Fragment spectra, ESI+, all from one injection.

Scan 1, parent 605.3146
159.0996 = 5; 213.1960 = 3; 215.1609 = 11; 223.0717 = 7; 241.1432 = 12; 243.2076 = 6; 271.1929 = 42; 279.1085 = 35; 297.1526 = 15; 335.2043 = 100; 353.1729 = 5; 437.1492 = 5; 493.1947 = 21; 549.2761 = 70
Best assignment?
Composition C33H51O6P2+; not identified further. This scan alone may not settle the call. It comes off at 20.4 min.

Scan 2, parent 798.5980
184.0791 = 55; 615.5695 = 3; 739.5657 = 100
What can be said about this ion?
Best ion formula, uncertain: C45H85NO8P+. Class: Glycerophospholipids. This scan alone may not settle the call. It comes off at 20.6 min.
Assigned peaks: 739.5657 = C43H80O7P+ (C2H5NO lost)

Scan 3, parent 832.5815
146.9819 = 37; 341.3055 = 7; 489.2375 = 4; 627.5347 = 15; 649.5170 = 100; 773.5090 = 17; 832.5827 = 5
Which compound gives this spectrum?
A weak lead: PC 38:4, C46H84NO8P, [M+Na]+. It comes off at 20.8 min.
Assigned peaks: 146.9819 = C2H5NaO4P+; 341.3055 = C21H41O3+; 489.2375 = C25H39NaO6P+; 773.5090 = C43H75NaO8P+ (C3H9N lost); 832.5827 = C46H84NNaO8P+ precursor

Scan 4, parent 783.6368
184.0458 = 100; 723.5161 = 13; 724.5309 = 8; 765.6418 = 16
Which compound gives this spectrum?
Best ion formula, uncertain: C45H88N2O6P+. This scan alone may not settle the call. Much of the strong signal is not assigned to this ion. It comes off at 20.8 min.

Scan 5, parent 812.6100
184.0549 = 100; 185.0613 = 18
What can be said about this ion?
Best ion formula, uncertain: C46H85NO8P+. The selected precursor is its M+2 isotope peak. It comes off at 20.8 min.

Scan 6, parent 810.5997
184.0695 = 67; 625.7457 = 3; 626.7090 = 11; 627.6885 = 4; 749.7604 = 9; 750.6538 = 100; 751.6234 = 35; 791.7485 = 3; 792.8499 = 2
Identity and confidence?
Best ion formula, uncertain: C46H85NO8P+. Much of the strong signal is not assigned to this ion. It comes off at 21.0 min.

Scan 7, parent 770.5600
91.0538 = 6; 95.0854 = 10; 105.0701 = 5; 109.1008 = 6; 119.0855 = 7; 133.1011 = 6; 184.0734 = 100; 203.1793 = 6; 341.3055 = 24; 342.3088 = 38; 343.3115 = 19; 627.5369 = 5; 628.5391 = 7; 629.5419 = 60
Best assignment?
Precursor loses C2H8NO4P to 629.5419. By mass alone: 133.1011 C10H13+, 119.0855 C9H11+, 109.1008 C8H13+, 95.0854 C7H11+, 91.0538 C7H7+. No formula scored well. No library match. It comes off at 21.2 min.

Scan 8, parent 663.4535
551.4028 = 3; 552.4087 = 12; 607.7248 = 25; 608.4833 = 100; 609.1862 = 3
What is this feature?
Composition C42H64O4P+; not identified further. This scan alone may not settle the call. It comes off at 21.2 min.

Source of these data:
Organism or sample type: Homo sapiens
MS platform: LTQ Velos ETD
Run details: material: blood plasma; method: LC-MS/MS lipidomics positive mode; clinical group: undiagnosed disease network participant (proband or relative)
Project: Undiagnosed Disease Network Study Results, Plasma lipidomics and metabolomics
